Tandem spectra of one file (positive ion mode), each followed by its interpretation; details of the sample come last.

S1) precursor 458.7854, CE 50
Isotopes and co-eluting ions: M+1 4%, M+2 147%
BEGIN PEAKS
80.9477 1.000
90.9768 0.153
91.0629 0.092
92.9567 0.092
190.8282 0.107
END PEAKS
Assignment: Likely inorganic or metal-containing ion. Confidence 0.65. RT 502 s.

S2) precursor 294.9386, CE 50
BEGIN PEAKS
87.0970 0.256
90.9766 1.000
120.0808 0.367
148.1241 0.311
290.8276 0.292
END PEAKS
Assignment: Likely inorganic or metal-containing ion. A better scan would help confirm this. Confidence 0.78. RT 500 s.

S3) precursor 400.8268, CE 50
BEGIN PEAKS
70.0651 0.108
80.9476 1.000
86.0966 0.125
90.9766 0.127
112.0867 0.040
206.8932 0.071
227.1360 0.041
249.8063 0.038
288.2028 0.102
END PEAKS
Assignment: Likely inorganic or metal-containing ion. Confidence 0.80. RT 500 s.

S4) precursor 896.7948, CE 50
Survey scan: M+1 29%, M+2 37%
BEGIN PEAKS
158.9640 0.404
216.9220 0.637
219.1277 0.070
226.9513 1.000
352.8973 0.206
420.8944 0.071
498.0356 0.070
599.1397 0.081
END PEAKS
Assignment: Reads as salt cluster ion (C12H12O24ClNa14+). Confidence 0.86. RT 499 s.

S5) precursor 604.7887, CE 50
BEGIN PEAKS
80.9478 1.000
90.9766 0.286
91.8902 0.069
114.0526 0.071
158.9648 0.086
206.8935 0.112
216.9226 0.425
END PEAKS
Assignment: Likely inorganic or metal-containing ion. Confidence 0.80. RT 500 s.

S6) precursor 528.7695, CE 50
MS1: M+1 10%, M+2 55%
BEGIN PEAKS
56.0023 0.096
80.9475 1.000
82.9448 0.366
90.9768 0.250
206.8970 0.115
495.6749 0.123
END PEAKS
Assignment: Likely inorganic or metal-containing ion. Confidence 0.80. RT 502 s.

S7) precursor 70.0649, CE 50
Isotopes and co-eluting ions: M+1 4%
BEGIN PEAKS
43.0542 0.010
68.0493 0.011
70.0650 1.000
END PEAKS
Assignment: The ion is C4H8N+. Possibly formed in the source. RT 502 s.

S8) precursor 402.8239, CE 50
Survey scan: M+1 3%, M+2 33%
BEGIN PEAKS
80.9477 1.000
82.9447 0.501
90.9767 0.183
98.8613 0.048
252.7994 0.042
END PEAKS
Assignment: Likely inorganic or metal-containing ion. A better scan would help confirm this. Confidence 0.78. RT 501 s.

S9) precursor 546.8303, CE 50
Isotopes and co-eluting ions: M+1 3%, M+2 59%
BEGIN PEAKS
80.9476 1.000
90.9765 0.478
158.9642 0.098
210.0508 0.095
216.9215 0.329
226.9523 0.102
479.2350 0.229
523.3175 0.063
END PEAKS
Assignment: Likely inorganic or metal-containing ion. Confidence 0.80. RT 500 s.

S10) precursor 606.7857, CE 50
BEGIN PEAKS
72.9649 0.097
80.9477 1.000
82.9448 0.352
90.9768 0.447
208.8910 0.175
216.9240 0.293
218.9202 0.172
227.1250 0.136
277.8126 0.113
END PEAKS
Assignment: Likely inorganic or metal-containing ion. Confidence 0.80. RT 500 s.

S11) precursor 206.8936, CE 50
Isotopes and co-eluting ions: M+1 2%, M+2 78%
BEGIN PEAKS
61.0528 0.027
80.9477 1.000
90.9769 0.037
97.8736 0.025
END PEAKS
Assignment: Likely inorganic or metal-containing ion. Confidence 0.65. RT 501 s.

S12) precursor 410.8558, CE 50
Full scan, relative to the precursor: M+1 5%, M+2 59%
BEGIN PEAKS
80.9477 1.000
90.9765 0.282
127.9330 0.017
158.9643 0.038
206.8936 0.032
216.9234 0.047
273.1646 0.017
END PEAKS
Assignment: Likely inorganic or metal-containing ion. Confidence 0.80. RT 500 s.

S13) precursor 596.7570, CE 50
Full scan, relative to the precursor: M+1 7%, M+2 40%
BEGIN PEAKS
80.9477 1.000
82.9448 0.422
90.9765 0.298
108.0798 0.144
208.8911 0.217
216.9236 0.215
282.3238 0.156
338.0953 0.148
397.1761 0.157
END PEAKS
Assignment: Likely inorganic or metal-containing ion. Confidence 0.80. RT 502 s.

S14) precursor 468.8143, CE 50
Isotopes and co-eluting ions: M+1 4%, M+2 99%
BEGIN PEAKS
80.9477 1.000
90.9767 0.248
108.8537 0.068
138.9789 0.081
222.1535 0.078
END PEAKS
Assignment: Likely inorganic or metal-containing ion. Confidence 0.65. RT 501 s.

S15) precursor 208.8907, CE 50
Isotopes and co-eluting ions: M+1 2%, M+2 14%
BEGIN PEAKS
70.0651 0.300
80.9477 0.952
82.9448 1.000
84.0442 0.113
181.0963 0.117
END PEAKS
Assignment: No confident match or formula. RT 501 s.

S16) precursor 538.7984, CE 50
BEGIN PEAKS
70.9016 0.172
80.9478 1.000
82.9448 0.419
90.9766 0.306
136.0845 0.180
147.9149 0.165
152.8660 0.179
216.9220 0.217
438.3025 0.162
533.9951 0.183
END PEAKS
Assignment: Likely inorganic or metal-containing ion. Confidence 0.80. RT 499 s.

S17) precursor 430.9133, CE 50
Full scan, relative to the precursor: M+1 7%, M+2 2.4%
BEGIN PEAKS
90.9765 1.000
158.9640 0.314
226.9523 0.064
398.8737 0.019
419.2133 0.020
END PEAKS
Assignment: Reads as salt cluster ion (C6H6O12Na7+). Confidence 0.84. RT 499 s.

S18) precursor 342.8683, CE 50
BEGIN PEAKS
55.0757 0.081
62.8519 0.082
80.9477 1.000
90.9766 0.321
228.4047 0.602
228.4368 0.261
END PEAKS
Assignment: Reads as salt cluster ion (C3H3O6Cl2Na6+). A better scan would help confirm this. Confidence 0.93. RT 502 s.

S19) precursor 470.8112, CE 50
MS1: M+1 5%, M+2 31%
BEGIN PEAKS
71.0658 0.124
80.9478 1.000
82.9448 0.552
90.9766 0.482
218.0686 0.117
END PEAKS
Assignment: Likely inorganic or metal-containing ion. Confidence 0.80. RT 501 s.

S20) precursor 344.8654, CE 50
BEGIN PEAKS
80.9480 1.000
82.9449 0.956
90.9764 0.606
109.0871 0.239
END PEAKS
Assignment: Likely inorganic or metal-containing ion. Confidence 0.80. RT 502 s.

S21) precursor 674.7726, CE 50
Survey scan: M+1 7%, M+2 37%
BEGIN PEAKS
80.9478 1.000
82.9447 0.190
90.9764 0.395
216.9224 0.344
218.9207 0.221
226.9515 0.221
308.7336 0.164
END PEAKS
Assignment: Likely inorganic or metal-containing ion. Confidence 0.80. RT 501 s.

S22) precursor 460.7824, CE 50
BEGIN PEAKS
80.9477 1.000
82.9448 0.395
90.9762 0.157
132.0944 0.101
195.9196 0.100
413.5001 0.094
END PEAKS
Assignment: Likely inorganic or metal-containing ion. A better scan would help confirm this. Confidence 0.78. RT 502 s.

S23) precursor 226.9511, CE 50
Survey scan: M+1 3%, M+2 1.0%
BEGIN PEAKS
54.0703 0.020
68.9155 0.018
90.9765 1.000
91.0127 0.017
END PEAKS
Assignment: Likely inorganic or metal-containing ion. Confidence 0.65. RT 498 s.

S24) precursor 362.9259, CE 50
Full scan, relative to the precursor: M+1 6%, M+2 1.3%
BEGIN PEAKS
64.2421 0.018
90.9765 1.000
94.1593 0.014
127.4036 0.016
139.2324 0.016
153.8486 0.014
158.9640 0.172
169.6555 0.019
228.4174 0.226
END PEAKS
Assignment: Reads as salt cluster ion (C5H5O10Na6+). A better scan would help confirm this. Confidence 0.87. RT 499 s.

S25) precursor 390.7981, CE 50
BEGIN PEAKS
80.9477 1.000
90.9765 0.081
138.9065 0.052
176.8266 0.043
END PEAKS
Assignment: Likely inorganic or metal-containing ion. A better scan would help confirm this. Confidence 0.78. RT 502 s.

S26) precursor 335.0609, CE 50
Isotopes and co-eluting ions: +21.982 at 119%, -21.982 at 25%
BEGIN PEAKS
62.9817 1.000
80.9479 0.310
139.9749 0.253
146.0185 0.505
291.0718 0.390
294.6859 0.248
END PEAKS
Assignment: Likely inorganic or metal-containing ion. Confidence 0.80. RT 499 s.

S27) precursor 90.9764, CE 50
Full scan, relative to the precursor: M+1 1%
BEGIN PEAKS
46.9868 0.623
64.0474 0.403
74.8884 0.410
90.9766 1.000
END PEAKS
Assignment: Likely inorganic or metal-containing ion. A better scan would help confirm this. Confidence 0.78. RT 498 s.

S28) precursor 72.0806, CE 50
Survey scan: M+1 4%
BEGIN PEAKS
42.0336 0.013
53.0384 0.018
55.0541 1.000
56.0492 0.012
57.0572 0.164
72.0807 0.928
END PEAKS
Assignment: The ion is C4H10N+. Possibly formed in the source. Confidence 1.00. RT 497 s.
Annotated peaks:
55.0541 = C4H7+ loss of NH3
72.0807 = C4H10N+ precursor

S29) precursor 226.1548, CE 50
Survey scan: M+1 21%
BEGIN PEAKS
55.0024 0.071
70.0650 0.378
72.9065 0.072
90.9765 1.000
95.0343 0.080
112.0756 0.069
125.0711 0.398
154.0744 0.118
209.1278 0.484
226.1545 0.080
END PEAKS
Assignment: The ion is C11H20N3O2+. A better scan would help confirm this. Confidence 0.95. RT 500 s.
Annotated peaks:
70.0650 = C4H8N+
112.0756 = C6H10NO+
125.0711 = C6H9N2O+
154.0744 = C7H10N2O2+•
209.1278 = C11H17N2O2+ loss of NH3
226.1545 = C11H20N3O2+ precursor

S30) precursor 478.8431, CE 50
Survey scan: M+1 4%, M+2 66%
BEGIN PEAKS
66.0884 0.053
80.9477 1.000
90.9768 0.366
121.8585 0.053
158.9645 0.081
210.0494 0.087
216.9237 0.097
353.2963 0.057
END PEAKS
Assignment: Likely inorganic or metal-containing ion. Confidence 0.80. RT 500 s.

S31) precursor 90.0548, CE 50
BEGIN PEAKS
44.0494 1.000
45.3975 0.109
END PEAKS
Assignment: C3H8NO2+; most likely C3H7NO2 as [M+H]+. No structure assigned. Class: Carboxylic acids and derivatives. A better scan would help confirm this. Confidence 0.93. RT 498 s.
Structure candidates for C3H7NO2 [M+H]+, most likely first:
Alanine, CC(N)C(=O)O, p=0.27
Sarcosine, CNCC(=O)O, p=0.06
something else, p=0.67
Annotated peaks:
44.0494 = C2H6N+ loss of CH2O2

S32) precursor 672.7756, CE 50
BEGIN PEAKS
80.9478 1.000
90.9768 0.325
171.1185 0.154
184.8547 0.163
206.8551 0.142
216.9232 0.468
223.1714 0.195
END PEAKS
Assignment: Likely inorganic or metal-containing ion. Confidence 0.80. RT 498 s.

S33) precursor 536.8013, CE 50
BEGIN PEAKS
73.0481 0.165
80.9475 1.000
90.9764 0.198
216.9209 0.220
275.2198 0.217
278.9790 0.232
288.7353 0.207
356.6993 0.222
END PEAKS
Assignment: Likely inorganic or metal-containing ion. Confidence 0.80. RT 498 s.

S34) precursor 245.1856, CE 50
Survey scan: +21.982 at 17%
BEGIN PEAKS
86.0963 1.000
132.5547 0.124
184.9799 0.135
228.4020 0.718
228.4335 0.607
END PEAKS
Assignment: The ion is C12H25N2O3+. Some main peaks are unassigned, so the spectrum may be mixed. RT 497 s.

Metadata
Source: Escherichia coli
Mass spectrometer: Thermo Orbitrap Exploris 240
This injection: dose: 4x MIC; strain: clinical isolate; material: culture supernatant; time: 0 h
Data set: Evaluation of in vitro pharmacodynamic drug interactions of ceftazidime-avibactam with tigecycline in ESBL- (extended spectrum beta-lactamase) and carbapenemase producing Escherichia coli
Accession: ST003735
